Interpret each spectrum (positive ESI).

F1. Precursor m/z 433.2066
205.097 100 C11H13N2O2+
188.070 72 C11H10NO2+
251.099 17
229.118 14 C10H17N2O4+
225.110 14 C12H17O4+
159.092 13 C10H11N2+
189.075 12
239.128 9 C13H19O4+
170.115 9
405.099 9
227.092 8
417.144 8
170.058 7
298.133 7
249.081 7
206.126 7
269.105 7
160.098 7
-> Tentative composition C26H29N2O4+. This scan alone may not settle the call. Observed at 1.3 min.

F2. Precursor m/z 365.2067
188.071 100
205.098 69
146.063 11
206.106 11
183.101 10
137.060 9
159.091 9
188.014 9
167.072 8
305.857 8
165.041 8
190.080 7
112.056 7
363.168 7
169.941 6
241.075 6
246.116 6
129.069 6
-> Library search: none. Ranked ion formulas (unconfirmed): C19H29N2O5+ (score 0.11, explains 73%). Observed at 1.4 min.

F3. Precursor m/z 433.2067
188.071 100 C11H10NO2+
205.098 70 C11H13N2O2+
251.098 25
206.099 25
146.062 24 C9H8NO+
170.084 17
205.047 16
177.105 15
255.113 14 C15H15N2O2+
152.117 13
188.120 13
189.073 13
144.085 12
228.170 12
289.070 12
431.269 12
169.099 12 C8H13N2O2+
183.105 12
-> Tentative composition C26H29N2O4+. This scan alone may not settle the call. Observed at 1.3 min.

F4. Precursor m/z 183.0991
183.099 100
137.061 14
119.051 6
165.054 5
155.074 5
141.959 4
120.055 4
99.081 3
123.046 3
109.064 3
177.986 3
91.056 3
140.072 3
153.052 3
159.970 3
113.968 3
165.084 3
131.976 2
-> Tentative composition C8H16NaO3+. This scan alone may not settle the call. Observed at 1.4 min.

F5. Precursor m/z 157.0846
157.085 100 C8H13O3+ (precursor)
129.091 27 C7H13O2+
139.961 20
97.063 19 C6H9O+
111.080 19 C7H11O+
141.092 19
121.105 16
109.066 15 C7H9O+
120.975 10
-> Tentative composition C8H13O3+. Observed at 1.5 min.
Candidates for C8H12O3 [M+H]+, with the chance of each: 11% 6-ethyl-6-hydroxy-2,3-dihydrooxepin-7-one, CCC1(O)C=CCCOC1=O; 4% 1-hydroxy-7-methyl-3-oxabicyclo[5.1.0]octan-2-one, CC12CCCOC(=O)C1(O)C2; 4% 4-methyl-5-methylidene-4-propyl-1,3-dioxolan-2-one, C=C1OC(=O)OC1(C)CCC; 4% 5-methoxy-6-oxabicyclo[3.2.1]octan-8-one, COC12CCCC(CO1)C2=O; 77% none of these

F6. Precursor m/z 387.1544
188.071 100 C11H10NO2+
205.098 85 C11H13N2O2+
159.093 13 C10H11N2+
206.099 13
206.053 12
117.069 12 C9H9+
120.883 10
170.059 10 C11H8NO+
354.214 9
194.071 9
226.998 9
369.108 9
132.081 8 C9H10N+
227.085 8 C18H11+
188.217 8
350.666 8
340.137 8
199.113 7 C14H15O+
-> Tentative composition C20H23N2O6+. This scan alone may not settle the call. Observed at 1.3 min.

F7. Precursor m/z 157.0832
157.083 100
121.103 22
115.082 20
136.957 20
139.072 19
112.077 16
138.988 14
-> The ion is C6H14NaO3+. Another ion of the same compound would help confirm this. Observed at 1.4 min.

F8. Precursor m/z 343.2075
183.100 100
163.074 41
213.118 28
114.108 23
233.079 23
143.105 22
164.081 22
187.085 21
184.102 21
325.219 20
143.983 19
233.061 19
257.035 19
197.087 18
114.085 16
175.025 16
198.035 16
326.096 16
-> The ion is C16H32NaO6+. This scan alone may not settle the call. Much of the strong signal is not assigned to this ion. Observed at 1.5 min.

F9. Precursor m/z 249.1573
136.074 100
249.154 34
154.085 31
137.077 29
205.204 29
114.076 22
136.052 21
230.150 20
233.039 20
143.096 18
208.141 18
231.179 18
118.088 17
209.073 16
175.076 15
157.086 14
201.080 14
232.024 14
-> The ion is C12H22N2NaO2+. This scan alone may not settle the call. Observed at 1.4 min.

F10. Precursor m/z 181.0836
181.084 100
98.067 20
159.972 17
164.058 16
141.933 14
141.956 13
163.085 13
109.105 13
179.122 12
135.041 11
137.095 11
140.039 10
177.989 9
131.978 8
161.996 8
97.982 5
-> Tentative composition C8H14NaO3+. Another ion of the same compound would help confirm this. Observed at 1.7 min.

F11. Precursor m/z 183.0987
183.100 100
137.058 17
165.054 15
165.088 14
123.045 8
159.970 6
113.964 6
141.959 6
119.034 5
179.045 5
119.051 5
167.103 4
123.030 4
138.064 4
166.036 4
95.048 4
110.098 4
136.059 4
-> Likely inorganic or metal-containing ion. This scan alone may not settle the call. Observed at 1.3 min.

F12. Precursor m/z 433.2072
188.071 100 C11H10NO2+
205.099 100
206.102 24
189.075 21
146.060 17 C9H8NO+
251.102 16 C12H15N2O4+
205.046 11
159.091 10 C10H11N2+
227.082 9 C13H11N2O2+
118.065 8 C8H8N+
144.084 7
239.091 7
398.191 7
119.090 6
160.076 6 C10H10NO+
174.036 6
212.139 6
223.010 6
-> Tentative composition C26H29N2O4+. This scan alone may not settle the call. Observed at 1.4 min.

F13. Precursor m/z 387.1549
188.070 100 C11H10NO2+
205.098 67 C11H13N2O2+
189.075 23
170.062 14 C11H8NO+
205.046 13 C6H9N2O6+
206.099 9
217.087 9 C13H13O3+
253.091 9
225.107 9
183.102 8 C10H15O3+
188.890 7
189.028 7 C9H5N2O3+
368.110 7
176.105 7
189.002 7
207.071 7
235.083 7
385.200 6
-> Tentative composition C20H23N2O6+. This scan alone may not settle the call. Observed at 1.3 min.

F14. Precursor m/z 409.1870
188.071 100 C11H10NO2+
205.097 41 C11H13N2O2+
136.082 20
206.107 20
144.074 17
227.077 16 C8H11N4O4+
229.126 16
252.104 16 C16H14NO2+
367.053 16
135.041 15 C3H7N2O4+
183.096 14
145.077 14 C9H9N2+
207.100 13
101.062 13 C5H9O2+
173.155 13
310.097 13 C20H12N3O+
183.113 12 C9H15N2O2+
301.049 12
-> C22H25N4O4+; most likely C22H24N4O4 as [M+H]+. No structure assigned. This scan alone may not settle the call. Observed at 1.4 min.

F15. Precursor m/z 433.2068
205.098 100 C11H13N2O2+
188.072 75 C11H10NO2+
231.173 20
190.074 19
206.097 19 C15H12N+
251.098 18
189.046 14
146.061 14 C9H8NO+
181.052 13
189.078 12
205.024 12 C9H5N2O4+
205.070 12
244.083 12
372.099 11
132.077 11
188.037 11
250.989 11
206.049 10
-> Tentative composition C26H29N2O4+. This scan alone may not settle the call. Observed at 1.4 min.

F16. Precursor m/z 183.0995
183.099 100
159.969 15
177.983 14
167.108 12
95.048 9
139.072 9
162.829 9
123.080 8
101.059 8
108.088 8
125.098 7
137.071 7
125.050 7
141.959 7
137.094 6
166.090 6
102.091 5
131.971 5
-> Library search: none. No confident formula. Losses from the precursor: CH2O2 to 137.094, C2H4O2 to 123.080. Observed at 1.6 min.

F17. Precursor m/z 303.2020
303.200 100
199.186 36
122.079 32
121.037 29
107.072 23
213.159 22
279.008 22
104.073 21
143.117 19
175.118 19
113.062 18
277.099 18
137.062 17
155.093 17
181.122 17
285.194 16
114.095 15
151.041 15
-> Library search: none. No confident formula. Losses from the precursor: H2O to 285.194. Observed at 1.7 min.

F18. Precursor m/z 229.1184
229.118 100 C10H17N2O4+ (precursor)
183.114 84 C9H15N2O2+
116.072 59 C5H10NO2+
118.088 36 C5H12NO2+
86.097 23 C5H12N+
84.055 17
114.091 17 C6H12NO+
149.062 17 C9H9O2+
119.090 16
211.102 16
115.095 15
155.121 13
148.096 12 C6H14NO3+
93.074 11
184.111 11
195.143 11
99.044 10 C5H7O2+
167.087 10
-> C10H17N2O4+; most likely C10H16N2O4 as [M+H]+. No structure assigned. Observed at 1.4 min.
Candidates for C10H16N2O4 [M+H]+, with the chance of each: 21% Pyroglutamylvaline, CC(C)C(NC(=O)C1CCC(=O)N1)C(=O)O; 79% none of these

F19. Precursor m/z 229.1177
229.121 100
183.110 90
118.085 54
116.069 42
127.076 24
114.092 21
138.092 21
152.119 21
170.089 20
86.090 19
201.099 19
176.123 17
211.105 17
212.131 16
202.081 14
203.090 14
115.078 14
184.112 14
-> C10H17N2O4+; most likely C10H16N2O4 as [M+H]+. No structure assigned. Observed at 1.4 min.

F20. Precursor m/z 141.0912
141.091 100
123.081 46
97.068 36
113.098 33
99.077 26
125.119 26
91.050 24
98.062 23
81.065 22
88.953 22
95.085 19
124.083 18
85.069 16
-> C8H13O2+; most likely C8H12O2 as [M+H]+. No structure assigned. Observed at 1.7 min.

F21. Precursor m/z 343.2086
183.100 100
114.093 15
184.106 14
163.077 11 C10H11O2+
81.073 10
229.158 9
173.058 8
231.177 8
233.151 8
323.992 8
229.115 7
230.123 7
233.075 7
281.078 7
193.965 6
335.160 6
185.102 6
328.142 6
-> Tentative composition C16H32NaO6+. Observed at 1.4 min.

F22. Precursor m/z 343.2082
183.099 100
114.094 25
184.104 16
203.086 11
340.133 8
220.079 7
230.157 7
319.132 6
123.105 6
131.076 6
229.115 6
224.094 5
143.110 5
182.077 5
229.155 5
231.164 5
282.044 5
327.176 5 C15H28NaO6+
-> Tentative composition C16H32NaO6+. This scan alone may not settle the call. Observed at 1.5 min.

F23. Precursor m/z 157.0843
157.085 100 C8H13O3+ (precursor)
141.097 33
139.074 31 C8H11O2+
111.044 30 C6H7O2+
97.066 27 C6H9O+
99.046 26 C5H7O2+
93.068 25
129.096 24
99.081 22 C6H11O+
91.052 19
101.093 19
83.050 19 C5H7O+
113.096 18 C7H13O+
140.074 17
113.049 16
-> Tentative composition C8H13O3+. This scan alone may not settle the call. Observed at 1.6 min.
Candidates for C8H12O3 [M+H]+, with the chance of each: 7% 6-ethyl-6-hydroxy-2,3-dihydrooxepin-7-one, CCC1(O)C=CCCOC1=O; 3% 1-hydroxy-7-methyl-3-oxabicyclo[5.1.0]octan-2-one, CC12CCCOC(=O)C1(O)C2; 90% none of these

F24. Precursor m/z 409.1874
188.070 100 C11H10NO2+
205.095 67
229.116 35 C10H17N2O4+
159.088 20 C5H11N4O2+
206.106 18
217.061 18 C11H9N2O3+
199.099 16 C11H11N4+
146.056 15 C4H8N3O3+
190.077 15
367.041 14
118.065 13 C8H8N+
183.094 13
189.050 12
295.125 12 C21H15N2+
321.049 12
245.074 12 C16H9N2O+
303.081 12
329.073 12
-> Tentative composition C22H25N4O4+. This scan alone may not settle the call. Observed at 1.4 min.

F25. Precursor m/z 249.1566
136.073 100 C6H11NNaO+
154.081 33
137.079 21
229.091 17
159.097 12
249.157 11 C12H22N2NaO2+ (precursor)
221.078 10
232.076 9
233.026 9
114.091 7 C6H12NO+
136.182 6
136.931 3
-> The ion is C12H22N2NaO2+. This scan alone may not settle the call. Observed at 1.5 min.

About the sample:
Source: Homo sapiens
Acquired on: maXis
Study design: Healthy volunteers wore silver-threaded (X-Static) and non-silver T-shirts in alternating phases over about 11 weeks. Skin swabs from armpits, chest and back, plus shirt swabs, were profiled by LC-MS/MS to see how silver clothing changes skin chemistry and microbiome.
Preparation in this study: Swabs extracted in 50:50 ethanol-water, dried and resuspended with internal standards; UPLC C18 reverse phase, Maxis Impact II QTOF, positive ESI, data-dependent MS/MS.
This injection: material: skin swab, armpit; clinical group: healthy; method: reverse phase C18, positive ESI, Maxis Impact II; time: Week 9
Data set: Lululemon clothes study
